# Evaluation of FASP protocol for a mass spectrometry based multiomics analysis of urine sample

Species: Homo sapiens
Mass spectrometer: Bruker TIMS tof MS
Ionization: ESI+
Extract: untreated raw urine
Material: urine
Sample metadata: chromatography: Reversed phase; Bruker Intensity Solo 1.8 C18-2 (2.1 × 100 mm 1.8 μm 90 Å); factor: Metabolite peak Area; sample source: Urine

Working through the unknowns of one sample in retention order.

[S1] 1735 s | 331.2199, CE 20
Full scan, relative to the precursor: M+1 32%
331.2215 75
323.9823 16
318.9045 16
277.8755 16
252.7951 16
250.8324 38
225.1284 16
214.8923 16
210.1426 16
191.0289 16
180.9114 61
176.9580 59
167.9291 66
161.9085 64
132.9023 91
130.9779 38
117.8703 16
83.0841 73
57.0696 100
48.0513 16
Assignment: Low-mass fragments fit 83.0841 C6H11+, 57.0696 C4H9+. No formula scored well. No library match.

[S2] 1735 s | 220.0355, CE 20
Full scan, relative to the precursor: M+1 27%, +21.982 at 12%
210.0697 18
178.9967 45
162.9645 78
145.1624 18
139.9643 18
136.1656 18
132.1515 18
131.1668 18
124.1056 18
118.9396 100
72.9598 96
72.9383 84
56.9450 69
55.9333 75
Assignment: Reads as inorganic or metal-containing ion. Confidence 0.65.

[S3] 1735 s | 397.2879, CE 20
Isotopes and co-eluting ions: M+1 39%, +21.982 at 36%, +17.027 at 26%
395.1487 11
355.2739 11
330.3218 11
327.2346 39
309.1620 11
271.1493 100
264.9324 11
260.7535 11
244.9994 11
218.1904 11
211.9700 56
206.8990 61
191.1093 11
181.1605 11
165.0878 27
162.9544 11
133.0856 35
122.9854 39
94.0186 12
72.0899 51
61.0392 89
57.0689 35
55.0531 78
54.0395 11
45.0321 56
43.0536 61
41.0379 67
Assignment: Low-mass fragments fit 57.0689 C4H9+, 55.0531 C4H7+, 45.0321 C2H5O+, 43.0536 C3H7+, 41.0379 C3H5+. No formula scored well. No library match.

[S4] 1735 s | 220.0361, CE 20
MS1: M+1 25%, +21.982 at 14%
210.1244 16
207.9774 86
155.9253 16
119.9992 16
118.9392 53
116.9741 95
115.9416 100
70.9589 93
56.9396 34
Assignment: Reads as inorganic or metal-containing ion. Confidence 0.65.

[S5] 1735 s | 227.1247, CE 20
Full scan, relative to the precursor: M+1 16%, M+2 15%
121.1382 16
89.9533 16
73.0164 16
53.0380 95 C4H5+
51.0222 71 C4H3+
45.0331 100 C2H5O+
Assignment: Tentative composition C12H19O4+. This scan alone may not settle the call. Confidence 0.88.
Possible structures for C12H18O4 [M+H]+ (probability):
- Dibutyl squarate, CCCCOc1c(OCCCC)c(=O)c1=O (20%)
- CCCCOC(=O)C1=CC(=O)CC(C)(C)O1 (3%)
- not listed (77%)

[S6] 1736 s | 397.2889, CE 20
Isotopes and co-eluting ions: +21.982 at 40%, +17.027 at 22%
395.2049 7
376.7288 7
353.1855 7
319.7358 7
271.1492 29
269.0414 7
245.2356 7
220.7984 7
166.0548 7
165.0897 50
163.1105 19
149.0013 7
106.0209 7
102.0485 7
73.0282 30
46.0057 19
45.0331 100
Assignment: Low-mass fragments fit 73.0282 C3H5O2+, 45.0331 C2H5O+. No formula scored well. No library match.

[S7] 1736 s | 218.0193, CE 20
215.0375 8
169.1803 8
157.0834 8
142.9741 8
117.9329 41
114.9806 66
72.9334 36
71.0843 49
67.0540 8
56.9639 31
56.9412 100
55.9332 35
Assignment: Reads as inorganic or metal-containing ion. Confidence 0.65.

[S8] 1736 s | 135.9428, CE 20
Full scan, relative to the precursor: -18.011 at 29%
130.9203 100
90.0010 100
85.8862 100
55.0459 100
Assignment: Reads as inorganic or metal-containing ion. This scan alone may not settle the call. Confidence 0.74.

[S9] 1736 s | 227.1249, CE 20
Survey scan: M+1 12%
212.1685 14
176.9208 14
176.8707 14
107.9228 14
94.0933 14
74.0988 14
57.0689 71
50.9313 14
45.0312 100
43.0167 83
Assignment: Tentative composition C12H19O4+. This scan alone may not settle the call. Much of the strong signal is not assigned to this ion.

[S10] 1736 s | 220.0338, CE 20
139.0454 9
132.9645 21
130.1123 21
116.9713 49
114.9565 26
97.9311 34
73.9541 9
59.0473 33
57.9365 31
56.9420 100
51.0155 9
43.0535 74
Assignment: Reads as inorganic or metal-containing ion. Confidence 0.65.

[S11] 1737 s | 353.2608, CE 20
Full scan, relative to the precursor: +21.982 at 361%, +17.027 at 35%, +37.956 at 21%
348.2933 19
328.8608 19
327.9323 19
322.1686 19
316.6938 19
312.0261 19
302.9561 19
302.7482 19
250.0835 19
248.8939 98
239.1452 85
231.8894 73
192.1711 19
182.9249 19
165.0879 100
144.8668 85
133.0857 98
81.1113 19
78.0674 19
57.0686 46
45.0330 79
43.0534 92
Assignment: Low-mass fragments fit 57.0686 C4H9+, 45.0330 C2H5O+, 43.0534 C3H7+. No formula scored well. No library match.

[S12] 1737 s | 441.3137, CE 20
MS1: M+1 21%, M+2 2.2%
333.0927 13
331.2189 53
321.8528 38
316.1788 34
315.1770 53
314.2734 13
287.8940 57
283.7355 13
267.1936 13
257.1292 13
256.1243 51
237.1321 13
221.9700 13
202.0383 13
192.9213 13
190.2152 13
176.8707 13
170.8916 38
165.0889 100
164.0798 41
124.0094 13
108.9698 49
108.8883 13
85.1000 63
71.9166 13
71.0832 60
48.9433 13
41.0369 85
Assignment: Low-mass fragments fit 85.1000 C6H13+, 41.0369 C3H5+. No formula scored well. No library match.

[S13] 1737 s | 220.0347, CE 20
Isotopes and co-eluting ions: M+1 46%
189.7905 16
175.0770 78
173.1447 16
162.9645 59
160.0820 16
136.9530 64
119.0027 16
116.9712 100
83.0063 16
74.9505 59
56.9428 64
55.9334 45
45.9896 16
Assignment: Reads as inorganic or metal-containing ion. Confidence 0.65.

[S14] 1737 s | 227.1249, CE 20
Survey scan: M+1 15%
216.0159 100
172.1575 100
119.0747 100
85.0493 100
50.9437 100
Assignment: Tentative composition C12H19O4+. This scan alone may not settle the call. Much of the strong signal is not assigned to this ion.

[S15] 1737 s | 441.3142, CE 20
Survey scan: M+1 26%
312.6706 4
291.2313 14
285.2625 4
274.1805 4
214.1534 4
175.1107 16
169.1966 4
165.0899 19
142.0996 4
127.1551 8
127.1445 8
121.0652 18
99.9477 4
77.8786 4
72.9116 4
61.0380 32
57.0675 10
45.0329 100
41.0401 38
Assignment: Low-mass fragments fit 45.0329 C2H5O+, 41.0401 C3H5+. No formula scored well. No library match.
